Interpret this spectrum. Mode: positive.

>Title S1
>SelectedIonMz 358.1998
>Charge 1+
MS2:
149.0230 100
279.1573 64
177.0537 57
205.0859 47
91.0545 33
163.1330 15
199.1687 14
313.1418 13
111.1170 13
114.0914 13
Tentative composition C21H28NO4+. Estimated probability 0.66. RT 16 s.
Peak formulas, by exact mass: 91.0545 = C7H7+; 111.1170 = C8H15+; 114.0914 = C6H12NO+; 149.0230 = C8H5O3+; 163.1330 = C8H19O3+ (loss of C13H9NO); 177.0537 = C10H9O3+ (loss of C11H19NO); 199.1687 = C12H23O2+ (loss of C9H5NO2); 205.0859 = C12H13O3+ (loss of C9H15NO); 313.1418 = C19H21O4+ (loss of C2H7N)

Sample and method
Listed for the study as a whole: Bacteria, Fungi
Instrument: Q Exactive Plus
Study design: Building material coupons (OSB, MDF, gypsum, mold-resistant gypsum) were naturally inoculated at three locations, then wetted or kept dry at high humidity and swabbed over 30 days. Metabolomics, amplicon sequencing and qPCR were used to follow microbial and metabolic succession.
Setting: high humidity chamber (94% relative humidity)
Material: building material coupon swab
Data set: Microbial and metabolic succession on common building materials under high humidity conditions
Keywords: metabolomics, built environment
Accession: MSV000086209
